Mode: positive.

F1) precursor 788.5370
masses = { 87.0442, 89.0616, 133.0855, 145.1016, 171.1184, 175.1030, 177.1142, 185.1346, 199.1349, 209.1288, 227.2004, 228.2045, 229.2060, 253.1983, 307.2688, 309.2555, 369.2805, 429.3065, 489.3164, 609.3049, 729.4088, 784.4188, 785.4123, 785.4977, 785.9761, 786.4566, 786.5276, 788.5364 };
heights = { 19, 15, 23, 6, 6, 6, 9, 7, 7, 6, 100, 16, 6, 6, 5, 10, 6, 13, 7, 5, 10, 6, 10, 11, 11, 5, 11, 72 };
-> Tentatively CCCCCCCCCCCC(=O)OCCOCCOCCOCCOCCOCCOCCOCCOCCOCCOCCOCCOC(C)=O or a related isomer (C38H74O15, [M+NH4]+). Likely class: Fatty Acyls. This scan alone may not settle the call. Retention 6.7 min.
Peaks:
788.5364 = C38H78NO15+ precursor
309.2555 = C23H33+
227.2004 = C14H27O2+
145.1016 = C11H13+
87.0442 = C4H7O2+
Structure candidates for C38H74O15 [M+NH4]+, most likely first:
66% CCCCCCCCCCCC(=O)OCCOCCOCCOCCOCCOCCOCCOCCOCCOCCOCCOCCOC(C)=O
4% CCCCCCCCCCCC(=O)OCCOCCOCCOCCOCCOCCOCCOCCOCCOCCOCCOCCC(=O)OC
30% none of these

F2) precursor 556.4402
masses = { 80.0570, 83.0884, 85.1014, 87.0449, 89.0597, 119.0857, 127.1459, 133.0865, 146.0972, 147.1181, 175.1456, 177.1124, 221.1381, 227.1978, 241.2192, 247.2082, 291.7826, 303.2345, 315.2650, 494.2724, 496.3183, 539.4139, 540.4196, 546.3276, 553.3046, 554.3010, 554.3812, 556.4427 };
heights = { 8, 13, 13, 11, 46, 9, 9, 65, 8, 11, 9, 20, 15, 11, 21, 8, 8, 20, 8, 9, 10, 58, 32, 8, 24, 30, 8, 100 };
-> C28H62NO9+; most likely C28H58O9 as [M+NH4]+. No structure assigned. Retention 6.7 min.

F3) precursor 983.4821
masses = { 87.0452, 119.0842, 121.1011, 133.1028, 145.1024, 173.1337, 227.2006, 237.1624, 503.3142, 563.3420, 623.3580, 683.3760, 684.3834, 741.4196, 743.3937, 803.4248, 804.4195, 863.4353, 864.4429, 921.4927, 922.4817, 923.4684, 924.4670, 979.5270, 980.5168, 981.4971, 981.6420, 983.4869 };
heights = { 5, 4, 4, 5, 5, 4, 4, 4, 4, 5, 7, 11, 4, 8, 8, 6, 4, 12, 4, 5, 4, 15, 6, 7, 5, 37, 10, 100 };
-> Ion formula probably C47H76NaO20+. This scan alone may not settle the call. Retention 6.7 min.

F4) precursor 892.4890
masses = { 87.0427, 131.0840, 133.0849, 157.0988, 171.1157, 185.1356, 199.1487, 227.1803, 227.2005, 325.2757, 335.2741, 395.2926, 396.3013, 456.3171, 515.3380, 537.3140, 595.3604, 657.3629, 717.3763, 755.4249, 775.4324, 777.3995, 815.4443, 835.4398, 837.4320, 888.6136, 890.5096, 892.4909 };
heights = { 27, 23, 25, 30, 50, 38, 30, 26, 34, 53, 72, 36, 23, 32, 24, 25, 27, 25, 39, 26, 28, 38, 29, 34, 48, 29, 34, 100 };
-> Ion formula probably C43H74NO18+. Retention 6.6 min.
Peaks:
892.4909 = C43H74NO18+ precursor
837.4320 = C39H67NO18+•
815.4443 = C41H67O16+ (loss of C2H7NO2)
777.3995 = C41H61O14+
775.4324 = C35H67O18+
515.3380 = C31H47O6+
456.3171 = C21H46NO9+
396.3013 = C27H40O2+•
395.2926 = C27H39O2+
335.2741 = C25H35+
325.2757 = C23H35N+•
227.2005 = C14H27O2+
227.1803 = C17H23+
199.1487 = C15H19+
171.1157 = C13H15+

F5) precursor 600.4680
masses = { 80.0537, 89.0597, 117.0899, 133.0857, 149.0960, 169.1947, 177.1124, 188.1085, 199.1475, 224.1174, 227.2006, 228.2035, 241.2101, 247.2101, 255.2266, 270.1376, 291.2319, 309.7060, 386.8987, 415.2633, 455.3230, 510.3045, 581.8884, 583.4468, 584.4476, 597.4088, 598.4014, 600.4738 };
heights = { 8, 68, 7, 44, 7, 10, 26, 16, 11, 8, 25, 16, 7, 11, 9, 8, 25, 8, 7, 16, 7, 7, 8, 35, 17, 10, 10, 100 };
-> By mass alone: 169.1947 C12H25+, 149.0960 C10H13O+, 89.0597 C4H9O2+. No formula scored well. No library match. Retention 6.6 min.

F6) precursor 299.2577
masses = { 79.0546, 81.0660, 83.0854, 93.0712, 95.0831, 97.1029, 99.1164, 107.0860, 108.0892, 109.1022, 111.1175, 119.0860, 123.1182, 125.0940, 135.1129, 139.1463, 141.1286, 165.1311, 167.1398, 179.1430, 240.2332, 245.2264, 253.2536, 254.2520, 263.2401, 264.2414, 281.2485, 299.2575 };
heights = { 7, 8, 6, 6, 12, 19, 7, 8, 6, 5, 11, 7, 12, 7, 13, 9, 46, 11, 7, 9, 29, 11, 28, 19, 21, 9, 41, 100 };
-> Ion formula C18H35O3+; adduct and structure open. This scan alone may not settle the call. Retention 6.7 min.

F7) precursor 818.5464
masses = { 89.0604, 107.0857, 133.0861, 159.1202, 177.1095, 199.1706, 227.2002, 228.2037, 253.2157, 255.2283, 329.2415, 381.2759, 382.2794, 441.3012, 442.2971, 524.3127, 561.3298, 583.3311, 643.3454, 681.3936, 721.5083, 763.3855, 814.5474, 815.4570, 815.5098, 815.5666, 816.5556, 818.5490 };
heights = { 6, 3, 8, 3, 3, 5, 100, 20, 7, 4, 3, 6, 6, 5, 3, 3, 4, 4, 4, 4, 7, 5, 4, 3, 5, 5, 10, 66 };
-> C39H80NO16+; most likely C39H76O16 as [M+NH4]+. No structure assigned. This scan alone may not settle the call. Retention 6.7 min.
Peaks:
818.5490 = C39H80NO16+ precursor
721.5083 = C38H73O12+ (loss of CH7NO4)
382.2794 = C18H40NO7+
381.2759 = C26H37O2+
253.2157 = C16H29O2+
227.2002 = C14H27O2+
89.0604 = C4H9O2+
Structure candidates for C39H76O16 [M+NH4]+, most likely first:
30% CCCCCCCCCCCC(=O)OCCOCCOCCOCCOCCOCCOCCOCCOCCOCCOCCOCCOCC(=O)OC
18% CCCCCCCCCCCC(=O)OCCOCCOCCOCCOCCOCCOCCOCCOCCOCCOCCOCCOCCC(=O)O
52% none of these

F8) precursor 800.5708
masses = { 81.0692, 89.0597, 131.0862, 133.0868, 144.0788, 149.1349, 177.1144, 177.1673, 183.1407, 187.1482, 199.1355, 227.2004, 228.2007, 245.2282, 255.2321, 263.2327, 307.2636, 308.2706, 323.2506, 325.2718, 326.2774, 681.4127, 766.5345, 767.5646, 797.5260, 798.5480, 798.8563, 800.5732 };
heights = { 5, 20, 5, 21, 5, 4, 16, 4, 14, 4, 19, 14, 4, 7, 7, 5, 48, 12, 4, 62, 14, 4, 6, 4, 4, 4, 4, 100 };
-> Ion formula probably C48H79O9+. The selected precursor is its M+1 isotope peak. Retention 6.7 min.

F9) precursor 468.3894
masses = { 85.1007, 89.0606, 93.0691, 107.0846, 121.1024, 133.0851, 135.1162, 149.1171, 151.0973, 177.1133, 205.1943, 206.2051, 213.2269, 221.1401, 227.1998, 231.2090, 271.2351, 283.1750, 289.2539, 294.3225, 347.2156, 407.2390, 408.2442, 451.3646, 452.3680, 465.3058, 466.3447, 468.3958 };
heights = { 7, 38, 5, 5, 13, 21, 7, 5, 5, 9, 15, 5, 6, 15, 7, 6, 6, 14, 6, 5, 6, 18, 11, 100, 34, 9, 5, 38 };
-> Ion formula probably C24H54NO7+. This scan alone may not settle the call. Retention 6.7 min.
Peaks:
451.3646 = C24H51O7+ (loss of NH3)
283.1750 = C12H27O7+
231.2090 = C17H27+
227.1998 = C14H27O2+
205.1943 = C15H25+
149.1171 = C7H17O3+
135.1162 = C10H15+
107.0846 = C8H11+
93.0691 = C7H9+
85.1007 = C6H13+
Structure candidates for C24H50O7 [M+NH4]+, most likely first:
27% Hexaethylene glycol monododecyl ether, CCCCCCCCCCCCOCCOCCOCCOCCOCCOCCO
73% none of these

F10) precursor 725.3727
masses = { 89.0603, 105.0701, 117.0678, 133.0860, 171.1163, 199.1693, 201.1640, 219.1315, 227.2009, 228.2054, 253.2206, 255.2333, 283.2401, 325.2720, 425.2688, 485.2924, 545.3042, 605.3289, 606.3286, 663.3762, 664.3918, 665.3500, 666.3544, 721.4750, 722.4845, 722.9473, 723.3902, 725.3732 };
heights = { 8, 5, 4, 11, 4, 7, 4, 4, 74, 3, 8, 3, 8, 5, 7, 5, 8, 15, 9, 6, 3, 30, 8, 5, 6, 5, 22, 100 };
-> Ion formula probably C35H58NaO14+. This scan alone may not settle the call. Retention 6.7 min.
Peaks:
725.3732 = C35H58NaO14+ precursor
665.3500 = C33H54NaO12+ (loss of C2H4O2)
545.3042 = C29H46NaO8+
485.2924 = C22H45O11+
227.2009 = C14H27O2+
201.1640 = C15H21+
199.1693 = C12H23O2+
171.1163 = C13H15+
105.0701 = C8H9+
89.0603 = C4H9O2+

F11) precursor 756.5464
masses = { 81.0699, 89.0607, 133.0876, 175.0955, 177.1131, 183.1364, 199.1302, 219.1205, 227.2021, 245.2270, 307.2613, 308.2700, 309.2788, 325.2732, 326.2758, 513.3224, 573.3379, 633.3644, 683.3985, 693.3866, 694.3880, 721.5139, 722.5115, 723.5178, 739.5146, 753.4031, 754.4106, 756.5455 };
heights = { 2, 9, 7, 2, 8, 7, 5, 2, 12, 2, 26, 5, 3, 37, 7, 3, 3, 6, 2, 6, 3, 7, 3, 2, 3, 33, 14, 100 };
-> C38H78NO13+; most likely C38H74O13 as [M+NH4]+. No structure assigned. Retention 6.7 min.

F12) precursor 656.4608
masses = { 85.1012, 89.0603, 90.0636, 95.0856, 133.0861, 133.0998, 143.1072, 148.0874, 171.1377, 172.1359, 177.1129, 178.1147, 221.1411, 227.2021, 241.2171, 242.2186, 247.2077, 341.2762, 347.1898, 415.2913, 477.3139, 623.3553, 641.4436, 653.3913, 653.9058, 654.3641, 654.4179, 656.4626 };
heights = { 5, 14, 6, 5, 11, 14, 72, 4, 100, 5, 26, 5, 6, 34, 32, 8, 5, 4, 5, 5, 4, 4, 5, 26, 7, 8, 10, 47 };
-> Ion formula probably C32H66NO12+. This scan alone may not settle the call. Retention 6.6 min.
Peaks:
656.4626 = C32H66NO12+ precursor
241.2171 = C15H29O2+
171.1377 = C10H19O2+
143.1072 = C8H15O2+
95.0856 = C7H11+
89.0603 = C4H9O2+
85.1012 = C6H13+

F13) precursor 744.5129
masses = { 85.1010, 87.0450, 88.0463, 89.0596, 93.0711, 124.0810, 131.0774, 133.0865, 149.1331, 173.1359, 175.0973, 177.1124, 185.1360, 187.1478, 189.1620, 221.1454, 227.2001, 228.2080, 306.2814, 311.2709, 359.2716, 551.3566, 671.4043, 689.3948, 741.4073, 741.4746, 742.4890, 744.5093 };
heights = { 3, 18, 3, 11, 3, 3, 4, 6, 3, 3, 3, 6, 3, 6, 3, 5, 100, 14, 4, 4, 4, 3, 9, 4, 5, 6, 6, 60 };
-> Tentatively CCCCCCCCCCCC(=O)OCCOCCOCCOCCOCCOCCOCCOCCOCCOCCOCCOC(C)=O or a related isomer (C36H70O14, [M+NH4]+). Likely class: Fatty Acyls. Retention 6.8 min.
Peaks:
744.5093 = C36H74NO14+ precursor
227.2001 = C14H27O2+
187.1478 = C14H19+
89.0596 = C4H9O2+
Structure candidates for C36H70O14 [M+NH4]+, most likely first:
67% CCCCCCCCCCCC(=O)OCCOCCOCCOCCOCCOCCOCCOCCOCCOCCOCCOC(C)=O
33% none of these

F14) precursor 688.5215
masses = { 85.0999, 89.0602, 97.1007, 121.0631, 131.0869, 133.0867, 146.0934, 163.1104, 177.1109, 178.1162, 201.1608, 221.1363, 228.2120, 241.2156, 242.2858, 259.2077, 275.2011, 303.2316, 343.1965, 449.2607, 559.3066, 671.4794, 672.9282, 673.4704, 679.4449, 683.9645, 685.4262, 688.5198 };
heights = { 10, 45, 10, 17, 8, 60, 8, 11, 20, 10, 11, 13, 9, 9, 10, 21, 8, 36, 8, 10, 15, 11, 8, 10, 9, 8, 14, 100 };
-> Ion formula C34H74NO12+; adduct and structure open. This scan alone may not settle the call. Retention 6.6 min.

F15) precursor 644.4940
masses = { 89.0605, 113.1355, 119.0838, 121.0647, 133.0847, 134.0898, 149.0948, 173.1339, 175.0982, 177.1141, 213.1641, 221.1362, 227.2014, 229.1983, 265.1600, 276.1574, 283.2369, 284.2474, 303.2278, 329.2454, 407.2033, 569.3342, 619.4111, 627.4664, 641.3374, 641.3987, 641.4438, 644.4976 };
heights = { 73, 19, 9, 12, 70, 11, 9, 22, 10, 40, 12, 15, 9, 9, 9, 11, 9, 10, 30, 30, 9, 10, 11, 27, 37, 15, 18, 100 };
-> Ion formula probably C32H70NO11+. Likely class: Organooxygen compounds. Retention 6.6 min.
Peaks:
644.4976 = C32H70NO11+ precursor
627.4664 = C32H67O11+ (loss of NH3)
329.2454 = C22H33O2+
276.1574 = C16H22NO3+
227.2014 = C14H27O2+
213.1641 = C16H21+
175.0982 = C11H13NO+•
149.0948 = C10H13O+
121.0647 = C8H9O+
89.0605 = C4H9O2+

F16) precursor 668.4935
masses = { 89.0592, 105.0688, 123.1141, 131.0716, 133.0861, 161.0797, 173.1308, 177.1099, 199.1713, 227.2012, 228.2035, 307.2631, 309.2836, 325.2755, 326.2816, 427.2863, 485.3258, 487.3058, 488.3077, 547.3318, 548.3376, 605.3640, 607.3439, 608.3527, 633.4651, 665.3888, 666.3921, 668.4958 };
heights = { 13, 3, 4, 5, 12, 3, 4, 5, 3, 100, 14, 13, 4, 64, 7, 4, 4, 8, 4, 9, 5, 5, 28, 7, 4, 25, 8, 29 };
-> Ion formula probably C34H70NO11+. This spectrum alone may not be enough to confirm it. Retention 6.7 min.
Peaks:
668.4958 = C34H70NO11+ precursor
325.2755 = C23H35N+•
307.2631 = C20H35O2+
227.2012 = C14H27O2+
89.0592 = C4H9O2+

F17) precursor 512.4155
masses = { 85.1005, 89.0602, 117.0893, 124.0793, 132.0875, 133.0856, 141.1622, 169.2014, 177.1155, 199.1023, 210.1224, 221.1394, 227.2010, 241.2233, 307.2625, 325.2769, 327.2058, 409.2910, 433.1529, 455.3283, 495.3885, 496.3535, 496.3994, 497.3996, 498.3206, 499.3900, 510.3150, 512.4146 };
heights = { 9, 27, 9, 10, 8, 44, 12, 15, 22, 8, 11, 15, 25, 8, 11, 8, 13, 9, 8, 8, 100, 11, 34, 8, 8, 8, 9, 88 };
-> Ion formula probably C26H58NO8+. Retention 6.7 min.
Peaks:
512.4146 = C26H58NO8+ precursor
495.3885 = C26H55O8+ (loss of NH3)
227.2010 = C14H27O2+
221.1394 = C13H19NO2+•
89.0602 = C4H9O2+
85.1005 = C6H13+

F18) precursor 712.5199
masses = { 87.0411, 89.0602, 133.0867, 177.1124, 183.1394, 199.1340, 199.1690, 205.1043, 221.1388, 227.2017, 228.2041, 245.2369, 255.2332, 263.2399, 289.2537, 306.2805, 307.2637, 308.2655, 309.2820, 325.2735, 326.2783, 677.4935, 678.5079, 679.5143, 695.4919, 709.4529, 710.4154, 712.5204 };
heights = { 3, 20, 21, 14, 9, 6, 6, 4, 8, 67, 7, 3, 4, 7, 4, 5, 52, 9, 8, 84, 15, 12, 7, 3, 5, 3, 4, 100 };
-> C36H74NO12+; most likely C36H70O12 as [M+NH4]+. No structure assigned. This scan alone may not settle the call. Retention 6.7 min.
Peaks:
712.5204 = C36H74NO12+ precursor
695.4919 = C36H71O12+ (loss of NH3)
325.2735 = C20H37O3+
307.2637 = C20H35O2+
306.2805 = C20H36NO+
289.2537 = C20H33O+
221.1388 = C10H21O5+
199.1690 = C12H23O2+
89.0602 = C4H9O2+

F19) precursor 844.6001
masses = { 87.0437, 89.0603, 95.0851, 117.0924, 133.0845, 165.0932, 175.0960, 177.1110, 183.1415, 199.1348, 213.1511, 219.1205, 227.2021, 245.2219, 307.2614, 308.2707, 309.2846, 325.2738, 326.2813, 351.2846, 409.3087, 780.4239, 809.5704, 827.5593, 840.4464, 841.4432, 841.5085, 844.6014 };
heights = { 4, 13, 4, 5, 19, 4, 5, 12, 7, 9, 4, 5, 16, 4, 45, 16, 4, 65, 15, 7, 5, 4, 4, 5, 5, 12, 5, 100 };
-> By mass alone: 95.0851 C7H11+, 89.0603 C4H9O2+, 87.0437 C4H7O2+. No formula scored well. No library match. Retention 6.7 min.

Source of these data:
Species: Homo sapiens
Instrument: maXis
Study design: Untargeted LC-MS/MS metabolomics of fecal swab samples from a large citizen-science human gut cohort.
Clinical group: healthy
Material: feces
Extract: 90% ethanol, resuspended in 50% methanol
Title: AmericanGut3K dataset
